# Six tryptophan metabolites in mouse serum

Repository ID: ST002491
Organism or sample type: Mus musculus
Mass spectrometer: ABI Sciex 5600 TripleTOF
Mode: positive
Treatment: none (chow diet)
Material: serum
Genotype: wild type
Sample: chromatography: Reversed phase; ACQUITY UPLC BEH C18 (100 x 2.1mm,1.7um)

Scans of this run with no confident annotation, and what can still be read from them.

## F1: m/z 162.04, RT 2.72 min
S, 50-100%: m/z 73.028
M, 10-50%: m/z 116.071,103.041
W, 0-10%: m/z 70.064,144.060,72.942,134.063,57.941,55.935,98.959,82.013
Small ions: 73.028 C3H5O2+.

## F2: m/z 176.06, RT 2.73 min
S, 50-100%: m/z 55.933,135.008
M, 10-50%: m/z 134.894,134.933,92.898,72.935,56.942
Likely inorganic or metal-containing ion. A better scan would help confirm this. (p = 0.78)

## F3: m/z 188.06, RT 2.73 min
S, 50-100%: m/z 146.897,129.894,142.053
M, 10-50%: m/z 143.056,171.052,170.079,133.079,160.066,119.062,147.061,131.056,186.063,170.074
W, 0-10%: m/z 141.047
Likely inorganic or metal-containing ion. A better scan would help confirm this. (p = 0.78)

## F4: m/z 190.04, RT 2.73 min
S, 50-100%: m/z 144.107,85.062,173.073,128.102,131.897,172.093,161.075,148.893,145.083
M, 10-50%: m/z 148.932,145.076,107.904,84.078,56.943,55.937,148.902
Likely inorganic or metal-containing ion. A better scan would help confirm this. (p = 0.78)

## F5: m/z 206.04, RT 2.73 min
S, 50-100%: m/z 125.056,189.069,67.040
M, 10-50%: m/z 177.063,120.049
Likely inorganic or metal-containing ion. A better scan would help confirm this. (p = 0.78)

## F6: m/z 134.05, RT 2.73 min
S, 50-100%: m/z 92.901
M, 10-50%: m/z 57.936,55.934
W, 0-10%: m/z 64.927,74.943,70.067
Likely inorganic or metal-containing ion. (p = 0.80)

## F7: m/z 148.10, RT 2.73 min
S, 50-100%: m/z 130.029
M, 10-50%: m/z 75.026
Likely inorganic or metal-containing ion. A better scan would help confirm this. (p = 0.78)

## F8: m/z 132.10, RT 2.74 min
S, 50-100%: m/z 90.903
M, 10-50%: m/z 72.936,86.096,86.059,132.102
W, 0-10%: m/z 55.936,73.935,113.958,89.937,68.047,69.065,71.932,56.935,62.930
No annotation. The spectrum may be mixed.

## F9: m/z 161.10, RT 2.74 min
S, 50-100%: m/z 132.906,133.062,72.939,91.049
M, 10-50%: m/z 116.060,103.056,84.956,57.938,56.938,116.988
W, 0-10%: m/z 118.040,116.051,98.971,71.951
Likely inorganic or metal-containing ion. A better scan would help confirm this. (p = 0.78)

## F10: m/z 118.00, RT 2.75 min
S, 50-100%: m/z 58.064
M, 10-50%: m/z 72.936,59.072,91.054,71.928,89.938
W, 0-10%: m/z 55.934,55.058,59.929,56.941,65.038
Likely inorganic or metal-containing ion. (p = 0.80)

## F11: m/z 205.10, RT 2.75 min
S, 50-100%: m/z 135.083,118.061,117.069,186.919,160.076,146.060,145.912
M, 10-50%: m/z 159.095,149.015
Likely inorganic or metal-containing ion. A better scan would help confirm this. (p = 0.78)

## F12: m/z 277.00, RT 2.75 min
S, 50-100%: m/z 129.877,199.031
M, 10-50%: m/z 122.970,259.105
Likely inorganic or metal-containing ion. A better scan would help confirm this. (p = 0.78)

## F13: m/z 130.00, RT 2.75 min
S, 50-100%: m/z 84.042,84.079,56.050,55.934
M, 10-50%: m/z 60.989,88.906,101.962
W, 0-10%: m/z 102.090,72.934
Likely inorganic or metal-containing ion. A better scan would help confirm this. (p = 0.78)

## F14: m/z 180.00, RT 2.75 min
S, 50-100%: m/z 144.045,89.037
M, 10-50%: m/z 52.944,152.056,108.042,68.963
Likely inorganic or metal-containing ion. A better scan would help confirm this. (p = 0.78)

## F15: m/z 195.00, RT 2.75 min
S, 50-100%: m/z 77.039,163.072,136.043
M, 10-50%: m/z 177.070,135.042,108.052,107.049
Likely inorganic or metal-containing ion. A better scan would help confirm this. (p = 0.78)

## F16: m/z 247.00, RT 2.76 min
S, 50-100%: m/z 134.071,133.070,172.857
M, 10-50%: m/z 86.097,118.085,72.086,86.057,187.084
Likely inorganic or metal-containing ion. A better scan would help confirm this. (p = 0.78)

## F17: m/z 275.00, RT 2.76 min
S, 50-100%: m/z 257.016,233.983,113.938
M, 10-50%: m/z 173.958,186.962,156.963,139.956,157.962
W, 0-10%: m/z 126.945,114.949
Likely inorganic or metal-containing ion. A better scan would help confirm this. (p = 0.78)

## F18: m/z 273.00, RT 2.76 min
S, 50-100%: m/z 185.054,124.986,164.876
Likely inorganic or metal-containing ion. A better scan would help confirm this. (p = 0.78)

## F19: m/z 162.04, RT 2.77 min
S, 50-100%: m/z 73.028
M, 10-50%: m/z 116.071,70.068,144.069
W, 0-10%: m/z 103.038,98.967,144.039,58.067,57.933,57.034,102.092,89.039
Small ions: 73.028 C3H5O2+.

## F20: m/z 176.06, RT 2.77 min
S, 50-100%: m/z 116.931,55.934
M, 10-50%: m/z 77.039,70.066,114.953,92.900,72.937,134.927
Likely inorganic or metal-containing ion. A better scan would help confirm this. (p = 0.78)

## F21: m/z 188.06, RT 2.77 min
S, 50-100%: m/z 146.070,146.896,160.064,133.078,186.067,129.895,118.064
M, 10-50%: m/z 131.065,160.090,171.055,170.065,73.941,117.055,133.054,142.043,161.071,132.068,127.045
Likely inorganic or metal-containing ion. A better scan would help confirm this. (p = 0.78)

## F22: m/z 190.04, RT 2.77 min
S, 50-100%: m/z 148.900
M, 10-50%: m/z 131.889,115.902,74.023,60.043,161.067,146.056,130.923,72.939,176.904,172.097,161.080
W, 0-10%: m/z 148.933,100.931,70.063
Likely inorganic or metal-containing ion. A better scan would help confirm this. (p = 0.78)

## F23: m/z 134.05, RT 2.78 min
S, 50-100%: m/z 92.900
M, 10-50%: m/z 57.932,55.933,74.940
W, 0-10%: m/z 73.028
Likely inorganic or metal-containing ion. A better scan would help confirm this. (p = 0.78)

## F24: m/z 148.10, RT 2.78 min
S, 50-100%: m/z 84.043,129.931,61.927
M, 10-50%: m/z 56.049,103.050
Likely inorganic or metal-containing ion. A better scan would help confirm this. (p = 0.78)

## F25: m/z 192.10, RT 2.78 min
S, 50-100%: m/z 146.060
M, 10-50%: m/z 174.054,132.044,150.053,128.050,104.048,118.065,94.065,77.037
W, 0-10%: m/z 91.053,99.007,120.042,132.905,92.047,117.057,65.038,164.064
Likely inorganic or metal-containing ion. A better scan would help confirm this. (p = 0.78)
